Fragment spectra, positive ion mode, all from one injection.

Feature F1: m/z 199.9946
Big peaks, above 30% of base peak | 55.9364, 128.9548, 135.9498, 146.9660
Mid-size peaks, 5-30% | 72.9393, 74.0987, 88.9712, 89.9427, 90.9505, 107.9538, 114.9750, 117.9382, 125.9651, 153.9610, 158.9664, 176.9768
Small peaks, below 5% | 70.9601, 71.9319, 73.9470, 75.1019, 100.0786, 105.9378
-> Likely inorganic or metal-containing ion. It comes off at 267 s.

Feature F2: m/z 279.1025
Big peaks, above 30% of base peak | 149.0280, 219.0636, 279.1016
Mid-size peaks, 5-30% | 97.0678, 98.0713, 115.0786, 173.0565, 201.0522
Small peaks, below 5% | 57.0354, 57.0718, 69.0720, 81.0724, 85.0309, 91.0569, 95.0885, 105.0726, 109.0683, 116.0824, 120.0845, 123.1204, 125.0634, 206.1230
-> Best ion formula, uncertain: C10H19N2O5S+. The call may need more than this one scan. It comes off at 254 s.

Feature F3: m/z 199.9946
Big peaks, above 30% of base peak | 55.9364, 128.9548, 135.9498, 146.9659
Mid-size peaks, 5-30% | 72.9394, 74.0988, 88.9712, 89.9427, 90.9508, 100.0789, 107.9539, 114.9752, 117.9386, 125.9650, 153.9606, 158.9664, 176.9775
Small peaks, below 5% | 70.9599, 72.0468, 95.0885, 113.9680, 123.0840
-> Likely inorganic or metal-containing ion. It comes off at 272 s.

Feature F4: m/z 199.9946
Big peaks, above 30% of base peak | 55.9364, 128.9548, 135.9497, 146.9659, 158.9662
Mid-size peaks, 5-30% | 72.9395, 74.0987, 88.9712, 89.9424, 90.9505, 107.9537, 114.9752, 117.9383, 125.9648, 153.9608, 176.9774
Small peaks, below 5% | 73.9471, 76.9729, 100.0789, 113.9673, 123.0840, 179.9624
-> Likely inorganic or metal-containing ion. It comes off at 256 s.

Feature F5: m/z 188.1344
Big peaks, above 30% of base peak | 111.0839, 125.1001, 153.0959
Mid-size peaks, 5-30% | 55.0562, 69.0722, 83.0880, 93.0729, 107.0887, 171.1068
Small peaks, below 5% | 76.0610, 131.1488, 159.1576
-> Precursor loses NH3 to 171.1068, H2O + NH3 to 153.0959. No confident formula. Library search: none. It comes off at 263 s.

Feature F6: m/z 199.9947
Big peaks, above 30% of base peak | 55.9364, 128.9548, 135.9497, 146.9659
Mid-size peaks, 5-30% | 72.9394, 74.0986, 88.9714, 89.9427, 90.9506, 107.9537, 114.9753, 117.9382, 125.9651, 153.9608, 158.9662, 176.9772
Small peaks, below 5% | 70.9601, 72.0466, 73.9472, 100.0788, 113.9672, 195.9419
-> Likely inorganic or metal-containing ion. It comes off at 240 s.

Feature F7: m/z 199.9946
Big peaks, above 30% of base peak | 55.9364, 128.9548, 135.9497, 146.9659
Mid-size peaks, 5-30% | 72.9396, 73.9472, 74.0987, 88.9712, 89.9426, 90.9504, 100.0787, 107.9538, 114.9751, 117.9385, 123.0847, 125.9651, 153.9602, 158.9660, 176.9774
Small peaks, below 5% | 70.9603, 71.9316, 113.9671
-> Likely inorganic or metal-containing ion. It comes off at 248 s.

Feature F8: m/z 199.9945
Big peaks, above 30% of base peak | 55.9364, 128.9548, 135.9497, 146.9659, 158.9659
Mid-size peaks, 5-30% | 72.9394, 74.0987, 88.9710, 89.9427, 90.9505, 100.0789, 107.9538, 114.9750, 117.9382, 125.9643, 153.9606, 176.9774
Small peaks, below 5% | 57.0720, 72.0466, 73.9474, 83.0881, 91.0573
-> Likely inorganic or metal-containing ion. It comes off at 275 s.

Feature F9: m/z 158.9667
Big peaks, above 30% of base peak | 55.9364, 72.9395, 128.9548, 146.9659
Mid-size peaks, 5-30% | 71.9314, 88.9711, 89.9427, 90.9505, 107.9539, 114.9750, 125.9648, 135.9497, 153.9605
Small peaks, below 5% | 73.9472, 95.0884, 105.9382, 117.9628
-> Likely inorganic or metal-containing ion. It comes off at 242 s.

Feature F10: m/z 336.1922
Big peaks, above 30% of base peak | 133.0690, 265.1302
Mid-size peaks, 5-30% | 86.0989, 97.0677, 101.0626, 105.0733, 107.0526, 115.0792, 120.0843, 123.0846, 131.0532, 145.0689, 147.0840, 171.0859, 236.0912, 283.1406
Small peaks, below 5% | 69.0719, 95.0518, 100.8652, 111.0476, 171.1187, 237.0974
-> The ion is C17H26N3O4+. A better scan would help confirm this. Some main peaks are unassigned, so the spectrum may be mixed. It comes off at 248 s.

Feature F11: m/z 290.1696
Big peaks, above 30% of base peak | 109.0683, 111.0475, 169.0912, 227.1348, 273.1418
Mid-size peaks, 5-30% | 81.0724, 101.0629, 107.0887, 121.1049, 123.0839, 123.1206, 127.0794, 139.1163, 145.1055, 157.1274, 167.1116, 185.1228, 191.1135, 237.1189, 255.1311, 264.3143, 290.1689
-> Precursor loses NH3 to 273.1418, H2O + NH3 to 255.1311. No confident formula. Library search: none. It comes off at 252 s.

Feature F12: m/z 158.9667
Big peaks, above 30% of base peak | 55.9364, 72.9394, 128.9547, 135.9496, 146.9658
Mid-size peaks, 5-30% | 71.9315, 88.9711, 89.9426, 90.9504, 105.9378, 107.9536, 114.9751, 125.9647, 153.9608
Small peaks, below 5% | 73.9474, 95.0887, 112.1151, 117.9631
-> Likely inorganic or metal-containing ion. It comes off at 257 s.

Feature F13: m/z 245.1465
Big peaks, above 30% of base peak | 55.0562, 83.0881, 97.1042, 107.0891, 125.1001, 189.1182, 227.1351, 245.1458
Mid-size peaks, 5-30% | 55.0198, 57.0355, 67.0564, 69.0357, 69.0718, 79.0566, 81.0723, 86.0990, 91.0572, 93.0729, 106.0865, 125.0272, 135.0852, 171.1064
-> Precursor loses H2O to 227.1351. By mass alone: 106.0865 C4H12NO2+. No confident formula. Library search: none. It comes off at 269 s.

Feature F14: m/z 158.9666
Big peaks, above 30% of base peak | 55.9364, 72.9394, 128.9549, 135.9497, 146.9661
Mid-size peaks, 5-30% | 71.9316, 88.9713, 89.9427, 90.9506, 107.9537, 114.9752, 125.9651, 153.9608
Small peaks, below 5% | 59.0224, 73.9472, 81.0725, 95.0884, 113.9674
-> Likely inorganic or metal-containing ion. It comes off at 249 s.

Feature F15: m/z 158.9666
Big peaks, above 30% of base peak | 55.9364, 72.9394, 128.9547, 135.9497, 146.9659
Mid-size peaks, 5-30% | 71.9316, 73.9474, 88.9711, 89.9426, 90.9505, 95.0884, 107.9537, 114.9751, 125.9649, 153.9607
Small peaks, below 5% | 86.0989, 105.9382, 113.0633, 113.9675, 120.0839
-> Likely inorganic or metal-containing ion. It comes off at 253 s.

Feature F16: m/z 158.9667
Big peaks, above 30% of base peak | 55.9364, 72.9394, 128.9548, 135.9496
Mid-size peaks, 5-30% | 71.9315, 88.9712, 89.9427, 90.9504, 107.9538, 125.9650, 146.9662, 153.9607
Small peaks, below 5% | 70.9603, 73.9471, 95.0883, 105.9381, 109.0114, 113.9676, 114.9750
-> Likely inorganic or metal-containing ion. It comes off at 245 s.

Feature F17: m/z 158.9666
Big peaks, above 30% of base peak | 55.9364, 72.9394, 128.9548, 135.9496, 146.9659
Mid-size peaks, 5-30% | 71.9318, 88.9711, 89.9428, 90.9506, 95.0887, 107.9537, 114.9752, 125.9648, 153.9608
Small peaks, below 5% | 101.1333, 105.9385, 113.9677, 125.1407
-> Likely inorganic or metal-containing ion. It comes off at 266 s.

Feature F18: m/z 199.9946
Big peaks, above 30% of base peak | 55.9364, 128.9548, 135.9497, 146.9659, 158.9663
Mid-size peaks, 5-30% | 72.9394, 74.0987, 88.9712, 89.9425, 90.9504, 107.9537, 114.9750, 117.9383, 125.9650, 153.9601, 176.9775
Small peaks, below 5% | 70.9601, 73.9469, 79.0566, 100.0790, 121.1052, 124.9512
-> Likely inorganic or metal-containing ion. It comes off at 243 s.

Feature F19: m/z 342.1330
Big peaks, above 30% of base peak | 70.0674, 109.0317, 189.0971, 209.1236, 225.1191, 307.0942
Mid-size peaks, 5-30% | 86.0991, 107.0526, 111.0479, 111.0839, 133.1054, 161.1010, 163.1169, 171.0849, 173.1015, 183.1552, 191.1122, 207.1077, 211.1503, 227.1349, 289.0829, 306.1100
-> Best ion formula, uncertain: C19H20NO5+. A better scan would help confirm this. Some main peaks are unassigned, so the spectrum may be mixed. It comes off at 251 s.

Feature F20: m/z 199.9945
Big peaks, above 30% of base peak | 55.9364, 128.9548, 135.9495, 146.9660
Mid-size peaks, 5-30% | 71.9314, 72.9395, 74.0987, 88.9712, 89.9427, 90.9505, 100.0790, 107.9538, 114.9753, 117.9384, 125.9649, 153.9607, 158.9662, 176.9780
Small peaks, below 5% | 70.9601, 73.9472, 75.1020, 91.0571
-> Likely inorganic or metal-containing ion. It comes off at 264 s.

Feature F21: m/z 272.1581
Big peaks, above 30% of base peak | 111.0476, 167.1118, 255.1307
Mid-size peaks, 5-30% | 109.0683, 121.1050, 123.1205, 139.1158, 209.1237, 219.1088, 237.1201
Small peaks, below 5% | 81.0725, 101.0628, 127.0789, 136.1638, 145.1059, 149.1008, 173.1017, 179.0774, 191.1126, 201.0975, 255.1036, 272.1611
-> Precursor loses NH3 to 255.1307, H2O + NH3 to 237.1201. No confident formula. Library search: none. It comes off at 269 s.

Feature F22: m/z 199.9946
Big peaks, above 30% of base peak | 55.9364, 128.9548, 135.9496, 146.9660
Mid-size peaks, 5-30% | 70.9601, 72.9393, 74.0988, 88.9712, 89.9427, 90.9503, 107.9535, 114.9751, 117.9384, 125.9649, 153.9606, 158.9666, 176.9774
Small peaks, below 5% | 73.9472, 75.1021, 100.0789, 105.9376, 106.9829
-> Likely inorganic or metal-containing ion. It comes off at 252 s.

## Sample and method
Sample origin: Mus musculus
MS platform: Q Exactive
Title: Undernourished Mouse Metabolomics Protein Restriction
